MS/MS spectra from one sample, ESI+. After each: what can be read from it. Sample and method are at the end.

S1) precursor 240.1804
89.0593 8 C4H9O2+
133.0855 11
177.1123 3
195.1225 100 C8H19O5+ (C2H7N lost)
240.1805 16 C10H26NO5+ precursor
Annotation: Ion C10H26NO5+, likely [M+NH4]+ of C10H22O5; structure open. RT = 196 s.
Possible structures for C10H22O5 [M+NH4]+ (probability): 3,6,9,12-Tetraoxatetradecan-1-ol, CCOCCOCCOCCOCCO, p=25% | Tetraglyme, COCCOCCOCCOCCOC, p=5% | not listed, p=70%

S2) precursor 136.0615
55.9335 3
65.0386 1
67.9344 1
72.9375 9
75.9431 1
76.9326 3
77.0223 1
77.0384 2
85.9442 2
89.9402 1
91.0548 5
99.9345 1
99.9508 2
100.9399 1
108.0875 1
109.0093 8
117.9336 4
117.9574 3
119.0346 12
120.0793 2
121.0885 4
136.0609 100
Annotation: Composition C5H6N5+; not identified further. RT = 170 s

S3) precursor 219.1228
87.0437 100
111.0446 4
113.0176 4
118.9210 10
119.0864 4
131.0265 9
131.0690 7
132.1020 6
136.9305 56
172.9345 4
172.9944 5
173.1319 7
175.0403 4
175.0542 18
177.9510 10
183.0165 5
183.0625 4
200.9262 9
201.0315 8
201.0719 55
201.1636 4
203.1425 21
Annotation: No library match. No formula scored well. Small ions: 87.0437 C4H7O2+. RT = 200 s

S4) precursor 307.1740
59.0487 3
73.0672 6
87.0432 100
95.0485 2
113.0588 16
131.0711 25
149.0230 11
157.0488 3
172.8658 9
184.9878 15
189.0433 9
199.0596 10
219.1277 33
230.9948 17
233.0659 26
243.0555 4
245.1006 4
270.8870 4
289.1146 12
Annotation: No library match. No formula scored well. Small ions: 131.0711 C6H11O3+, 87.0432 C4H7O2+. RT = 225 s

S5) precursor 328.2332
89.0592 5 C4H9O2+
133.0851 13 C6H13O3+
177.1115 8 C8H17O4+
283.1753 100 C12H27O7+ (C2H7N lost)
328.2332 66 C14H34NO7+ precursor
Annotation: Tentatively CCOCCOCCOCCOCCOCCOCCO (C14H30O7, [M+NH4]+). Likely class: Organooxygen compounds. RT = 224 s.
Possible structures for C14H30O7 [M+NH4]+ (probability): CCOCCOCCOCCOCCOCCOCCO, p=61% | not listed, p=39%

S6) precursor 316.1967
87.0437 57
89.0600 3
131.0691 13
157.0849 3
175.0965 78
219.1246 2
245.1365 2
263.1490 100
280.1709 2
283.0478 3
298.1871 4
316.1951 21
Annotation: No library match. No formula scored well. Small ions: 87.0437 C4H7O2+. RT = 216 s

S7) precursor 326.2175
73.0305 1
83.0498 2 C5H7O+
87.0450 3 C4H7O2+
133.0865 2 C6H13O3+
163.0933 1
171.1082 2
173.9435 2
175.0967 10 C8H15O4+
201.1272 1
215.1282 3 C11H19O4+
239.1483 6 C10H23O6+ (C4H9NO lost)
255.8567 3
263.1477 10 C12H23O6+ (C2H9NO lost)
281.1574 2 C12H25O7+ (C2H7N lost)
283.0060 2
307.8698 2
309.2238 5
326.2180 100 C14H32NO7+ precursor
Annotation: Tentative composition C14H32NO7+. This ion alone may not settle the call. RT = 214 s

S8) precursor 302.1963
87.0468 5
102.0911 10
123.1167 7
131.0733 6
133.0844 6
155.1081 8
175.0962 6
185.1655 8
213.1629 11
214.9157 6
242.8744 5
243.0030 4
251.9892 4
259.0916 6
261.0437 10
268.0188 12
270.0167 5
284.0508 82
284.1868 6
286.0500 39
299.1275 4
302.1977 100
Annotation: Tentative composition C15H28NO5+. A better scan would help confirm this. RT = 206 s

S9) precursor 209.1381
59.0490 64 C3H7O+
89.0593 40 C4H9O2+
103.0398 4 C4H7O3+
103.0748 75 C5H11O2+ (piece *CCOCCOC)
116.9943 5
127.0056 5
133.0856 36 C6H13O3+ (C3H8O2 lost)
134.9293 5
144.9393 6
145.0161 6
147.0051 7
147.1012 15 C7H15O3+ (piece *CCOCCOCCOC)
149.0595 4
150.0663 5
163.1037 4
165.1123 5 C7H17O4+ (C2H4O lost)
172.9342 5
190.9359 6
190.9954 13
191.0231 5
191.1254 5
209.1380 100 C9H21O5+ precursor
Annotation: Likely COCCOCCOCCOCCO (C9H20O5, [M+H]+). Likely class: Organooxygen compounds. RT = 231 s.
Possible structures for C9H20O5 [M+H]+ (probability): COCCOCCOCCOCCO, p=80% | not listed, p=20%

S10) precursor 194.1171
58.0650 5 C3H8N+
107.0488 14 C7H7O+ (C4H9NO lost)
116.9947 4
134.8927 4
135.0049 8
135.0439 64 C8H7O2+ (C3H9N lost)
152.9032 5
162.8993 2
175.9197 6
176.0320 2
180.9103 3
194.1177 100 C11H16NO2+ precursor
Annotation: Tentatively (4-carboxyphenyl)methyl-trimethylazanium, C[N+](C)(C)Cc1ccc(C(=O)O)cc1 (C11H16NO2, [M]+). A better scan would help confirm this. RT = 176 s.
Possible structures for C11H16NO2 [M]+ (probability): (4-carboxyphenyl)methyl-trimethylazanium, C[N+](C)(C)Cc1ccc(C(=O)O)cc1, p=51% | (3-carboxyphenyl)methyl-trimethylazanium, C[N+](C)(C)Cc1cccc(C(=O)O)c1, p=6% | not listed, p=43%

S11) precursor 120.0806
60.9865 14
77.0381 9 C6H5+ (C2H5N lost)
91.0543 4 C7H7+ (CH3N lost)
93.0682 3
102.0126 16
102.0477 2
103.0538 47 C8H7+ (NH3 lost)
120.0803 100 C8H10N+ precursor
Annotation: Tentative composition C8H10N+. The call may need more than this one scan. RT = 195 s

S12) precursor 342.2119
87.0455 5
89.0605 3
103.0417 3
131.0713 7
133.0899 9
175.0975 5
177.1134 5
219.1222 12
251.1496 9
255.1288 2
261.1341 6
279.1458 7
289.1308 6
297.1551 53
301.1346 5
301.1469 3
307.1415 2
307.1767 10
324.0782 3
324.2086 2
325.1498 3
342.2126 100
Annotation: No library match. Candidate ion formulas, none certain: C14H32NO8+ 0.29. Losses from the precursor: C2H7N to 297.1551, C3H9NO2 to 251.1496. Small ions: 89.0605 C4H9O2+. RT = 228 s

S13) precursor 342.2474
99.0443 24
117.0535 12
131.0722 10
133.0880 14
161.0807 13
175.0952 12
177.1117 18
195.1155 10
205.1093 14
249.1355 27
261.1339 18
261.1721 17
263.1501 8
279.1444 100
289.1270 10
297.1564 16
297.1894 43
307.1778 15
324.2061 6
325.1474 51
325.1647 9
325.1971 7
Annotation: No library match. No formula scored well. Losses from the precursor: C2H7N to 297.1894. Small ions: 117.0535 C5H9O3+. RT = 239 s

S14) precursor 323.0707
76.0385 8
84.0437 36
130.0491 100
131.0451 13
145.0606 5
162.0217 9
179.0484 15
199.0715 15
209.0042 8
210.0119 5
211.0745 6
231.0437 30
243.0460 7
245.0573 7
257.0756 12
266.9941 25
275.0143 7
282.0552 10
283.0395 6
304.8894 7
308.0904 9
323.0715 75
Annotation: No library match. Candidate ion formulas, none certain: C14H15N2O5S+ 0.10. Small ions: 84.0437 C4H6NO+, 76.0385 C2H6NO2+. RT = 180 s

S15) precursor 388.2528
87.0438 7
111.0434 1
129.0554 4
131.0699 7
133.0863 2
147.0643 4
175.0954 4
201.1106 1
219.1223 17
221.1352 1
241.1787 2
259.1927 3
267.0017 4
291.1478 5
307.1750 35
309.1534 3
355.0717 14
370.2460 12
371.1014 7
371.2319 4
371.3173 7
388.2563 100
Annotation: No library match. No formula scored well. Small ions: 133.0863 C6H13O3+, 129.0554 C6H9O3+, 87.0438 C4H7O2+. RT = 226 s

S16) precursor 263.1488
57.0700 7 C4H9+
59.0504 2
69.0330 2
71.0861 7 C5H11+
79.0552 7 C6H7+
83.0499 3
85.1009 9 C6H13+
87.0437 100 C4H7O2+
89.0608 5
105.0327 4 C7H5O+
113.0608 3
121.9623 2
123.0432 24 C7H7O2+
131.0686 12
169.0552 5
175.0959 10 C8H15O4+ (C4H8O2 lost)
188.9026 6
217.0738 19
221.9724 5
244.8893 5
245.0463 4
245.0981 18
Annotation: Tentative composition C12H23O6+. RT = 213 s.
Possible structures for C12H22O6 [M+H]+ (probability): 2-[2-[2-(2-ethenoxyethoxy)ethoxy]ethoxy]ethyl acetate, C=COCCOCCOCCOCCOC(C)=O, p=18% | 1,4,7,10,13,16-hexaoxacyclooctadec-17-ene, C1=COCCOCCOCCOCCOCCO1, p=4% | not listed, p=78%

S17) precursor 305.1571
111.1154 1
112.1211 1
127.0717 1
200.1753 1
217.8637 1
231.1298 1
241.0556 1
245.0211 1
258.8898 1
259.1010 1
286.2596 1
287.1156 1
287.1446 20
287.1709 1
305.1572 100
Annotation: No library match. Candidate ion formulas, none certain: C12H26NaO7+ 0.32; C18H25O2S+ 0.11. RT = 241 s

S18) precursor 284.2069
89.0593 8 C4H9O2+
133.0857 16 C6H13O3+
177.1130 3
239.1486 100 C10H23O6+ (C2H7N lost)
284.2062 22 C12H30NO6+ precursor
Annotation: Tentatively 3,6,9,12,15-Pentaoxaheptadecan-1-ol, CCOCCOCCOCCOCCOCCO (C12H26O6, [M+NH4]+). Likely class: Organooxygen compounds. RT = 214 s.
Possible structures for C12H26O6 [M+NH4]+ (probability): 3,6,9,12,15-Pentaoxaheptadecan-1-ol, CCOCCOCCOCCOCCOCCO, p=52% | not listed, p=48%

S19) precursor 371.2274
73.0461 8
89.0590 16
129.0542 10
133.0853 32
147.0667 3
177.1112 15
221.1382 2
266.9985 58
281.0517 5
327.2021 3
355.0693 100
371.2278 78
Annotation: Reads as siloxane background ion. RT = 241 s

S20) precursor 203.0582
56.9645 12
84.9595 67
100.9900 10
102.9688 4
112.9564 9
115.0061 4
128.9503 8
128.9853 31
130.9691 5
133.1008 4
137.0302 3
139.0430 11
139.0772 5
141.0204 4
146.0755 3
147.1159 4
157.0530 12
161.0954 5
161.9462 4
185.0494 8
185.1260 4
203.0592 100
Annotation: Probably not a sample metabolite as such: calcium adduct ion, CaC7H15O4+. RT = 239 s

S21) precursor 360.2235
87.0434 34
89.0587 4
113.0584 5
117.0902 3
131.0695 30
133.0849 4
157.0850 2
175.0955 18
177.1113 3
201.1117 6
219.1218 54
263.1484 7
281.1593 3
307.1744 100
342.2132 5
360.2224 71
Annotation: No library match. No formula scored well. Small ions: 87.0434 C4H7O2+. RT = 221 s

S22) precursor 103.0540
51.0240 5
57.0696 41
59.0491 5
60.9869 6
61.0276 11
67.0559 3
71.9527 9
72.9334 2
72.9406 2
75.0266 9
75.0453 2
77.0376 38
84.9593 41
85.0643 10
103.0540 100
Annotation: Tentative composition C8H7+. The call may need more than this one scan. RT = 195 s

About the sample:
Species: Escherichia coli
MS platform: TripleTOF 6600
Sample metadata: strain: W3110; time: 24 h (stationary phase)
Project: Multi-omics of E coli W3110 microbeMASST submission
MassIVE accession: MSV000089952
